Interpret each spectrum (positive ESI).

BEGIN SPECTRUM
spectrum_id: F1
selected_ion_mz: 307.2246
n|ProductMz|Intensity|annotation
1|81.0694|2|C6H9+
2|86.0299|1|
3|94.9561|1|
4|95.0485|1|C6H7O+
5|121.0639|1|C8H9O+ loss of C11H22O2
6|121.1002|1|C9H13+ loss of C10H18O3
7|123.0797|2|C8H11O+ loss of C11H20O2
8|128.9008|1|
9|149.0222|2|
10|161.0944|1|C11H13O+ loss of C8H18O2
11|167.9159|1|
12|177.1261|1|C12H17O+ loss of C7H14O2
13|242.8449|1|
14|307.2247|100|precursor
END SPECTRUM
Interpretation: Ion formula probably C19H31O3+. This ion alone may not settle the call. RT = 2.2 min Collision energy 27.

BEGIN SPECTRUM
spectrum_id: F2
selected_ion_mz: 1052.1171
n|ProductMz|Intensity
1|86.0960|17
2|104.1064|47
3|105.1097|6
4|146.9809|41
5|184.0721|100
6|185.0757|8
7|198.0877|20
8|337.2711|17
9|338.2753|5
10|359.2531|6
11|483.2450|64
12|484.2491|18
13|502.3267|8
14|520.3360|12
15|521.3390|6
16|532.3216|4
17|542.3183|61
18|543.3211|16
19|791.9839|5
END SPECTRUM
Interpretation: Fragments with one fitting formula: 104.1064 C5H14NO+, 86.0960 C5H12N+. Commonly read as 104.1064 (choline), though other structures fit. No formula scored well. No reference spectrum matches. The spectrum may be mixed. RT = 2.3 min Collision energy 27.

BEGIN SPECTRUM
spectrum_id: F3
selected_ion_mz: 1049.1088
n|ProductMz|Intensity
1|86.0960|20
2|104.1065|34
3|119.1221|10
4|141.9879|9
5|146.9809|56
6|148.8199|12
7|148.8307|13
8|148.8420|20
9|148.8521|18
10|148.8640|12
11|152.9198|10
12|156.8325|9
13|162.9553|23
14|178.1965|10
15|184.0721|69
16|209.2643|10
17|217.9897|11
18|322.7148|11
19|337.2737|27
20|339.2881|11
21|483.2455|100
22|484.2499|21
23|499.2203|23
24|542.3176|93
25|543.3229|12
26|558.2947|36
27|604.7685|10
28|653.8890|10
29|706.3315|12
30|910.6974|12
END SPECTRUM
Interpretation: Fragments with one fitting formula: 104.1065 C5H14NO+, 86.0960 C5H12N+. Commonly read as 104.1065 (choline), though other structures fit. No formula scored well. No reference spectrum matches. The spectrum may be mixed. RT = 2.4 min Collision energy 27.

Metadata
Organism: Helicoverpa armigera
MS platform: Thermo Fusion Tribrid Orbitrap
Time: early response (0.5-6 h)
Method: positive mode
Treatment: artificial diet (control)
Medium: artificial diet
Material: whole larvae
Sample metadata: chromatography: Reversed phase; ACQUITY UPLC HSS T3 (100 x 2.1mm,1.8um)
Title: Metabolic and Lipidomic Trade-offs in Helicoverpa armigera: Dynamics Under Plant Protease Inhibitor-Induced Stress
